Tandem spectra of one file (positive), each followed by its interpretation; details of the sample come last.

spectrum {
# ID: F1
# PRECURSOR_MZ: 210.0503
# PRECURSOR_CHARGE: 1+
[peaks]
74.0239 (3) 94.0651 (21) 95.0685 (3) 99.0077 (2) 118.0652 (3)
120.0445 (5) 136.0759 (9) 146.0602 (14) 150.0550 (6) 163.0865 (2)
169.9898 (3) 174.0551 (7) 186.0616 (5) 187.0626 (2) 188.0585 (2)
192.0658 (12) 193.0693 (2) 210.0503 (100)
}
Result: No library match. No confident formula. Small ions: 99.0077 C4H3O3+, 74.0239 C2H4NO2+. tR 0.5 min.

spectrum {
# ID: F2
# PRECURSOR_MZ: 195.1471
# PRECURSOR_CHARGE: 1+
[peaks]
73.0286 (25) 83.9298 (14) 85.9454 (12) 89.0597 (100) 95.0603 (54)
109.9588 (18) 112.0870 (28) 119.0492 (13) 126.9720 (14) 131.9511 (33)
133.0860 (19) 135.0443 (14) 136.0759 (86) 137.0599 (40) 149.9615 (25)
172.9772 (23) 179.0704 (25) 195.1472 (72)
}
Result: The ion is C9H20N2NaO+. This ion alone may not settle the call. Some main peaks are unassigned, so the spectrum may be mixed. tR 0.7 min.

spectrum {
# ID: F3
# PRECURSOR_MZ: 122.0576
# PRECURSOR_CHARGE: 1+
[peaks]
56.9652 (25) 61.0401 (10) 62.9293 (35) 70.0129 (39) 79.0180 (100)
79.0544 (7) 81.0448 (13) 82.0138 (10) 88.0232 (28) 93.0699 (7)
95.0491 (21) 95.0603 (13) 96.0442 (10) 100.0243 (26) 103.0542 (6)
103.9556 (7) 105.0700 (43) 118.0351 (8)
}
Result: Likely formula C7H7NO ([M+H]+, ion C7H8NO+). tR 0.7 min.

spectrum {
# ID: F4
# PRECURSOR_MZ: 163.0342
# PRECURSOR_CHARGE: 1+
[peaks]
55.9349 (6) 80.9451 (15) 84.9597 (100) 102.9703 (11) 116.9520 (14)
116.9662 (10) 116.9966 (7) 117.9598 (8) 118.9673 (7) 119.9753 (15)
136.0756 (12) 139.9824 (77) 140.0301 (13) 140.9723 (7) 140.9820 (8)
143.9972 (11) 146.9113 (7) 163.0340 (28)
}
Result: Likely inorganic or metal-containing ion. tR 0.8 min.

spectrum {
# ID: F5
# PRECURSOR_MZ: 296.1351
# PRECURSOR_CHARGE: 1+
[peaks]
54.0101 (5) 55.9191 (5) 62.0797 (5) 70.0655 (8) [C4H8N+] 80.9287 (5)
82.9018 (5) 86.0965 (6) [C5H12N+] 87.0440 (6) [C4H7O2+] 91.8917 (12) 120.0811 (11) [C8H10N+ (C4H8N4O4 lost)]
126.8671 (6) 130.0653 (7) [C9H8N+ (C3H10N4O4 lost)] 164.0931 (100) [C7H10N5+ (C5H8O4 lost)] 176.9333 (8) 180.0828 (5)
197.0888 (6) 232.9254 (10) 296.1350 (21) [precursor]
}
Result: Likely formula C12H17N5O4 ([M+H]+, ion C12H18N5O4+). Class: Purine nucleosides. tR 1.0 min.
Structure candidates for C12H17N5O4 [M+H]+, most likely first: N6,N6-Dimethyladenosine, CN(C)c1ncnc2c1ncn2C1OC(CO)C(O)C1O, p=33% | n6-ethyladenosine, CCNc1ncnc2c1ncn2C1OC(CO)C(O)C1O, p=4% | something else, p=63%

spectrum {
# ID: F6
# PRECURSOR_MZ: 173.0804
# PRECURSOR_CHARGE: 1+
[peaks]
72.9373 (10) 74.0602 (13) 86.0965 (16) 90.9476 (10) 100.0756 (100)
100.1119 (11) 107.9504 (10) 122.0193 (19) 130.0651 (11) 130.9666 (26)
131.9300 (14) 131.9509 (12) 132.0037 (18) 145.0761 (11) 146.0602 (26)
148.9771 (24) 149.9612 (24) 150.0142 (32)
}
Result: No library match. No confident formula. Small ions: 145.0761 C9H9N2+, 130.0651 C9H8N+, 100.0756 C5H10NO+. tR 1.1 min.

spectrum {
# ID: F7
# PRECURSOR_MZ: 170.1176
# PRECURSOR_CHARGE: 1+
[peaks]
71.0493 (26) [C4H7O+ (C5H9NO lost)] 72.0446 (23) [C3H6NO+ (C6H10O lost)] 88.9526 (100) 89.0709 (25) 89.9398 (29)
95.0855 (35) [C7H11+ (C2H5NO2 lost)] 107.0855 (25) [C8H11+ (CH5NO2 lost)] 109.0650 (33) [C7H9O+ (C2H7NO lost)] 110.0601 (34) [C6H8NO+ (C3H8O lost)] 110.0963 (33) [C7H12N+ (C2H4O2 lost)]
111.0804 (27) [C7H11O+ (C2H5NO lost)] 123.0803 (21) [C8H11O+ (CH5NO lost)] 125.0962 (38) [C8H13O+ (CH3NO lost)] 130.9666 (84) 138.0915 (72) [C8H12NO+ (CH4O lost)]
140.1071 (23) [C8H14NO+ (CH2O lost)] 148.9770 (83) 170.1174 (55) [precursor]
}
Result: Tentative composition C9H16NO2+. tR 2.3 min.

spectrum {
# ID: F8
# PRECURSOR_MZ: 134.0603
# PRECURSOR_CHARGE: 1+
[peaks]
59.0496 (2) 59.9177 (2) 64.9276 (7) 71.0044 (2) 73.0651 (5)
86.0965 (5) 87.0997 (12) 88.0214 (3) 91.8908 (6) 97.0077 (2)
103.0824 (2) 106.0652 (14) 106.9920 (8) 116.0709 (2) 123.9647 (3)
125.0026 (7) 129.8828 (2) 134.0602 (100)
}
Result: Likely formula C8H7NO ([M+H]+, ion C8H8NO+). tR 2.5 min.

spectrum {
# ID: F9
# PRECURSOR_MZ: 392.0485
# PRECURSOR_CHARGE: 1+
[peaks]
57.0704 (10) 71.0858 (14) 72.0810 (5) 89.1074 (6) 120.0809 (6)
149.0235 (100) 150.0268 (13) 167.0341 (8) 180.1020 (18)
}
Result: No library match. Formula candidates: C12H15N3O10P+ (score 0.32, explains 82%). Small ions: 120.0809 C8H10N+, 89.1074 C4H13N2+, 71.0858 C5H11+, 57.0704 C4H9+. tR 2.7 min.

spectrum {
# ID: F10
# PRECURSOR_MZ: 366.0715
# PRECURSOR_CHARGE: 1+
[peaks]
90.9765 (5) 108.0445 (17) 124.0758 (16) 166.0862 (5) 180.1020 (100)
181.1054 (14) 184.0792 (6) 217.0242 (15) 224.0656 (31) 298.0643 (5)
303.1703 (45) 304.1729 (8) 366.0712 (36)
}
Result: Tentative composition C16H14F2N3O3S+. This ion alone may not settle the call. tR 3.2 min.

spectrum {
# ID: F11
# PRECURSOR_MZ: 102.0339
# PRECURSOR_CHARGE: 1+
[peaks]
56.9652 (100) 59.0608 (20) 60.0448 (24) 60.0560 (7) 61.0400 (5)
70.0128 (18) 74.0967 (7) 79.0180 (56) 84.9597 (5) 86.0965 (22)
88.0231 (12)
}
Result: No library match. No confident formula. tR 3.4 min.

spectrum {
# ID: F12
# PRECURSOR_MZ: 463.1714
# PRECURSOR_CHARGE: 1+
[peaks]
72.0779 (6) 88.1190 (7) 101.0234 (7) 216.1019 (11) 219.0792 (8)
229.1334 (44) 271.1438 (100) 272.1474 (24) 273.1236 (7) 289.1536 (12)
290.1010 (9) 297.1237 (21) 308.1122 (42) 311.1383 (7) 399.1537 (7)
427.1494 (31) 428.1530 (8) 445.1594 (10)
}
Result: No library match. No confident formula. Losses from the precursor: 2 H2O to 427.1494. Small ions: 101.0234 C4H5O3+. tR 3.5 min.

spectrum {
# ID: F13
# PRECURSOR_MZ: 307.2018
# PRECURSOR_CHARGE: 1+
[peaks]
90.9765 (5) 122.0966 (32) [C8H12N+ (C9H15NO3 lost)] 126.0914 (9) [C7H12NO+ (C10H15NO2 lost)] 164.1068 (13) [C10H14NO+ (C7H13NO2 lost)] 182.1178 (100) [C10H16NO2+ (C7H11NO lost)]
183.1210 (9) 247.1804 (16) [C15H23N2O+ (C2H4O2 lost)] 307.2015 (15) [precursor]
}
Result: Likely formula C17H26N2O3 ([M+H]+, ion C17H27N2O3+). tR 3.7 min.

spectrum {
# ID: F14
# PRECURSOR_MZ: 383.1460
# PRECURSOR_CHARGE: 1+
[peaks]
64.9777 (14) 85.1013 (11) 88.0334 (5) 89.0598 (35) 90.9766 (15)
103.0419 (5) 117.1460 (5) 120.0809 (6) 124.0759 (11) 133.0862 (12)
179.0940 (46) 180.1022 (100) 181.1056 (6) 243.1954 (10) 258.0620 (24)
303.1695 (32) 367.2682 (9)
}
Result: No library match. No confident formula. Small ions: 133.0862 C6H13O3+, 124.0759 C7H10NO+, 120.0809 C8H10N+, 89.0598 C4H9O2+, 85.1013 C6H13+. Often a marker: 89.0598 (polyethylene glycol unit); isomers are possible. tR 4.1 min.

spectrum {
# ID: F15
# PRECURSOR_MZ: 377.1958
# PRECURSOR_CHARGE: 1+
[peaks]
81.0699 (17) [C6H9+] 85.0649 (11) [C5H9O+] 90.9766 (21) 91.0544 (9) [C7H7+] 95.0854 (14) [C7H11+]
97.0649 (9) [C6H9O+] 99.0441 (14) [C5H7O2+] 109.1013 (9) [C8H13+] 123.0805 (9) [C8H11O+] 151.0967 (16) [C6H15O4+]
151.1118 (8) [C10H15O+] 181.0854 (12) [C10H13O3+ (C11H16O3 lost)] 195.1020 (13) [C11H15O3+ (C10H14O3 lost)] 197.0812 (100) [C10H13O4+ (C11H16O2 lost)] 219.1017 (11) [C13H15O3+ (C8H14O3 lost)]
235.0972 (9) [C13H15O4+ (C8H14O2 lost)] 237.1123 (11) [C13H17O4+ (C8H12O2 lost)] 341.1743 (10) [C21H25O4+ (2 H2O lost)]
}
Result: Tentative composition C21H29O6+. tR 5.1 min.

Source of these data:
Sample origin: Homo sapiens
Acquired on: Q Exactive
Study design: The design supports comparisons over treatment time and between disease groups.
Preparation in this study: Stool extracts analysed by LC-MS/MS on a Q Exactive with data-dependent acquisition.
Sample metadata: material: feces; time: week 1; clinical group: ulcerative colitis
Data set: Untargeted Metabolomics Samples UCSD
MassIVE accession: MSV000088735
